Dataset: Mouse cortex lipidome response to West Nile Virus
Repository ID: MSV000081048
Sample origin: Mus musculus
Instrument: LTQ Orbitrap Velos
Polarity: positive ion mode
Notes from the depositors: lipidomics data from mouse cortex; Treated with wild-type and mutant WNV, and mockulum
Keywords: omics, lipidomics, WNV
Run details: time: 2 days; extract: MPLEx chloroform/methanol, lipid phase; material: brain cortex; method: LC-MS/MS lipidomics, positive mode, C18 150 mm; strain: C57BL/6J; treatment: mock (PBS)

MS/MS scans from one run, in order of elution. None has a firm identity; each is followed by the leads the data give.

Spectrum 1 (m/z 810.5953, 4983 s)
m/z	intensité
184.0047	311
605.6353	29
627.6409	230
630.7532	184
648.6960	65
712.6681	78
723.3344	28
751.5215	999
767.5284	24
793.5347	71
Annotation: Ion formula C46H85NO8P+; adduct and structure open. This scan alone may not settle the call.

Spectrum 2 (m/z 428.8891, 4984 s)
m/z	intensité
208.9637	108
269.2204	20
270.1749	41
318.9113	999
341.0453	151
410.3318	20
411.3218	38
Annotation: Ion formula C9H16Cl6O4P+; adduct and structure open. This scan alone may not settle the call.

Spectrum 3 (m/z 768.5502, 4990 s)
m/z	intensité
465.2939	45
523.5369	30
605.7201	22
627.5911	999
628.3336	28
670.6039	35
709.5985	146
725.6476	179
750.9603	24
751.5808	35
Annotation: Best ion formula, uncertain: C43H79NO8P+.

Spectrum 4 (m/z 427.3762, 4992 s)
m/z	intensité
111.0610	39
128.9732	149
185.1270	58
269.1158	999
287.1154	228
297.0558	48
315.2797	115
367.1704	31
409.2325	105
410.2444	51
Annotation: Ion formula C26H51O4+; adduct and structure open. This scan alone may not settle the call. Much of the strong signal is not assigned to this ion.

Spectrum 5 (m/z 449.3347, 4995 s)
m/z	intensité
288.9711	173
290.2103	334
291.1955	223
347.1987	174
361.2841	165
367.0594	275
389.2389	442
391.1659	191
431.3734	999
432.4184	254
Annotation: Formula: undetermined. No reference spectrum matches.

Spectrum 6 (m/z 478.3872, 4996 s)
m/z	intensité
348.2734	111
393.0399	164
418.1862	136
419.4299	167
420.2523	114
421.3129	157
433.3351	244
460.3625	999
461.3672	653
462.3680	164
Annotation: Best ion formula, uncertain: C29H52NO4+.

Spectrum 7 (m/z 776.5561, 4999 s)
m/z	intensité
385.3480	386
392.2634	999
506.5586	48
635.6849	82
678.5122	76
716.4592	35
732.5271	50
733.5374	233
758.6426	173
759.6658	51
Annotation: Best ion formula, uncertain: C45H79NO7P+.

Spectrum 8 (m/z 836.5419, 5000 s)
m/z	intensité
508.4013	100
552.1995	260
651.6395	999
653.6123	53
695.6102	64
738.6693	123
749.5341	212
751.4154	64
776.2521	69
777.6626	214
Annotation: Best ion formula, uncertain: C46H79NO10P+. This scan alone may not settle the call.

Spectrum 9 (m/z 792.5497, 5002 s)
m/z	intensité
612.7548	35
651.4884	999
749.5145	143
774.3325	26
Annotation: Ion formula C45H79NO8P+; adduct and structure open. Class: Glycerophospholipids. This scan alone may not settle the call. (p = 0.98).
Peaks:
651.4884 C42H68O3P+

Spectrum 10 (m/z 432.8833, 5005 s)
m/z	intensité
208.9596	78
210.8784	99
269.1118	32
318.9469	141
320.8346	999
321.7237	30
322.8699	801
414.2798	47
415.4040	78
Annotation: Reads as inorganic or metal-containing ion. (p = 0.80)

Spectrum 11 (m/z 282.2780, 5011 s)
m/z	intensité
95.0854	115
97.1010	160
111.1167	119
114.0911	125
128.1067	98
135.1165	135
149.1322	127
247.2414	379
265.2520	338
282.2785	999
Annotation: Tentatively the lipid FA 18:1 amide (C18H35NO, [M+H]+). (p = 0.53).
Peaks:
282.2785 precursor
265.2520 C18H33O+
247.2414 C18H31+
149.1322 C11H17+
135.1165 C10H15+
128.1067 C7H14NO+
114.0911 C6H12NO+
111.1167 C8H15+
97.1010 C7H13+
95.0854 C7H11+

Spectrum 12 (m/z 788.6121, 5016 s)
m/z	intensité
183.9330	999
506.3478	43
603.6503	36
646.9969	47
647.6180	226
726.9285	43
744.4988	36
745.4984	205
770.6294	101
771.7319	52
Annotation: Best ion formula, uncertain: C44H87NO8P+. This scan alone may not settle the call.

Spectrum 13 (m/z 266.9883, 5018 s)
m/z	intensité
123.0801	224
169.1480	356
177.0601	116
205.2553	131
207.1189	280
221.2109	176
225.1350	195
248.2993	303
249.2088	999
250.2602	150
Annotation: Reads as inorganic or metal-containing ion. This scan alone may not settle the call. (p = 0.78)

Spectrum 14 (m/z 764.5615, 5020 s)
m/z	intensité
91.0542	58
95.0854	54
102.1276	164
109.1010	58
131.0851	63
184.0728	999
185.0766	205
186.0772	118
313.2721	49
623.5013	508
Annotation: Small ions: 131.0851 C10H11+, 109.1010 C8H13+, 102.1276 C6H16N+, 95.0854 C7H11+, 91.0542 C7H7+. Formula: undetermined. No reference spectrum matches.

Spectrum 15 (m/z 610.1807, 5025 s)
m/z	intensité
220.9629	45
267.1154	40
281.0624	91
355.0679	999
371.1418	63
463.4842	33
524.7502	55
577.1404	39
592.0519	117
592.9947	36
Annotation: Reads as siloxane background ion. This scan alone may not settle the call. (p = 0.93)

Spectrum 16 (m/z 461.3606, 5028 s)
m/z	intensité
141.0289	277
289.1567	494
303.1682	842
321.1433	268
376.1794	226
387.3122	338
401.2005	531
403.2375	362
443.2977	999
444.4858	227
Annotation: Best ion formula, uncertain: C29H49O4+. This scan alone may not settle the call. Much of the strong signal is not assigned to this ion.

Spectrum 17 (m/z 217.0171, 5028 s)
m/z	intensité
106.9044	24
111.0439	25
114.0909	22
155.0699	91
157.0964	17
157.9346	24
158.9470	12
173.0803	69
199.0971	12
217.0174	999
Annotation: Small ions: 111.0439 C6H7O2+. Formula: undetermined. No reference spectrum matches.

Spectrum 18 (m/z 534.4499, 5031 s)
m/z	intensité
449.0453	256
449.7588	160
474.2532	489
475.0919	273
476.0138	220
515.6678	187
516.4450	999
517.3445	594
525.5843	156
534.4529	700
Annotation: Best ion formula, uncertain: C33H60NO4+. Much of the strong signal is not assigned to this ion.

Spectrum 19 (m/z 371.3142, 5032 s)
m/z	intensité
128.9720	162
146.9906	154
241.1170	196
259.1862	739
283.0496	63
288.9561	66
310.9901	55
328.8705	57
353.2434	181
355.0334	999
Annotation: Ion formula C22H43O4+; adduct and structure open. This scan alone may not settle the call. Much of the strong signal is not assigned to this ion.

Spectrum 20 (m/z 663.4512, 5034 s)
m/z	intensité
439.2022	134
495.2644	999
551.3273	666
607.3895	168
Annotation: Likely Tris(2,4-di-tert-butylphenyl)phosphate, CC(C)(C)c1ccc(OP(=O)(Oc2ccc(C(C)(C)C)cc2C(C)(C)C)Oc2ccc(C(C)(C)C)cc2C(C)(C)C)c(C(C)(C)C)c1 (C42H63O4P, [M+H]+). Class: Organic phosphoric acids and derivatives. (p = 0.80).
Structure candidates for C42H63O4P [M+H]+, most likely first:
Tris(2,4-di-tert-butylphenyl)phosphate, CC(C)(C)c1ccc(OP(=O)(Oc2ccc(C(C)(C)C)cc2C(C)(C)C)Oc2ccc(C(C)(C)C)cc2C(C)(C)C)c(C(C)(C)C)c1 0.80
tris(3,5-ditert-butylphenyl) phosphate, CC(C)(C)c1cc(OP(=O)(Oc2cc(C(C)(C)C)cc(C(C)(C)C)c2)Oc2cc(C(C)(C)C)cc(C(C)(C)C)c2)cc(C(C)(C)C)c1 0.04
none of these 0.16
Peaks:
607.3895 C38H56O4P+
551.3273 C34H48O4P+
495.2644 C30H40O4P+
439.2022 C26H32O4P+

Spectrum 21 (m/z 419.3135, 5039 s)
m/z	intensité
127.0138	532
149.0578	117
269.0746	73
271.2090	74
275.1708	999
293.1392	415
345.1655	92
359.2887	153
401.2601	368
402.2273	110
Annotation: Best ion formula, uncertain: C26H43O4+. This scan alone may not settle the call. Much of the strong signal is not assigned to this ion.

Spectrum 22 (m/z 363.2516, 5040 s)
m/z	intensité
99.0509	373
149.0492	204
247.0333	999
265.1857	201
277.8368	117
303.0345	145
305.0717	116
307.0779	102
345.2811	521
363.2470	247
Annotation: Best ion formula, uncertain: C22H35O4+. This scan alone may not settle the call. Much of the strong signal is not assigned to this ion.

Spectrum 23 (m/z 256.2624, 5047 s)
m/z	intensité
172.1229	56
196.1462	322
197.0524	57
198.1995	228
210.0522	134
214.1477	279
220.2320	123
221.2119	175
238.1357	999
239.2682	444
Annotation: Best ion formula, uncertain: C16H34NO+. Much of the strong signal is not assigned to this ion.

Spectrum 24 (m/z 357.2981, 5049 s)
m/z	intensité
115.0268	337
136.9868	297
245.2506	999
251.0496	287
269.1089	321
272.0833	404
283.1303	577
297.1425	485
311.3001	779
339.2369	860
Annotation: Best ion formula, uncertain: C21H41O4+. Much of the strong signal is not assigned to this ion.

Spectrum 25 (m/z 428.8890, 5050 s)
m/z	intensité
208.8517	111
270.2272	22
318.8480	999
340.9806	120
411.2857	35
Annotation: Ion formula C9H16Cl6O4P+; adduct and structure open. This scan alone may not settle the call. Much of the strong signal is not assigned to this ion.

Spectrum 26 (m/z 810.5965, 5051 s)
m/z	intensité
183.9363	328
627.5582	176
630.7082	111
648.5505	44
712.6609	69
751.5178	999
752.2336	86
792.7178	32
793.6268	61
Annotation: Best ion formula, uncertain: C46H85NO8P+. This scan alone may not settle the call.

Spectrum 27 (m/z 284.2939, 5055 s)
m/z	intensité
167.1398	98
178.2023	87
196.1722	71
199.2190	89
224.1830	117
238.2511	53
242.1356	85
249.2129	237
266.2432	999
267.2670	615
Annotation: Best ion formula, uncertain: C18H38NO+.

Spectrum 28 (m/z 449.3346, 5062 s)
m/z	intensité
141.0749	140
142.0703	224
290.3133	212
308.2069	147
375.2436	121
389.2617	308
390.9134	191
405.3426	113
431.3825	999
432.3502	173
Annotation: Best ion formula, uncertain: C26H45N2O4+. This scan alone may not settle the call.

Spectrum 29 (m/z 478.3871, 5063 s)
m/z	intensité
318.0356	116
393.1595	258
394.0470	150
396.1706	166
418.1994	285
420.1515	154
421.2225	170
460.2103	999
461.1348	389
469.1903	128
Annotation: Best ion formula, uncertain: C29H52NO4+. Much of the strong signal is not assigned to this ion.

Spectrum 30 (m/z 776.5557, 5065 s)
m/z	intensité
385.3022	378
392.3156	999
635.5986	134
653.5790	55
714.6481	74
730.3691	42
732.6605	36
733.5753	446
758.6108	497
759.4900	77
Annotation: Tentatively the lipid PE 40:5 (C45H80NO8P, [M+H-H2O]+). (p = 0.58).
Peaks:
392.3156 C24H42NO3+
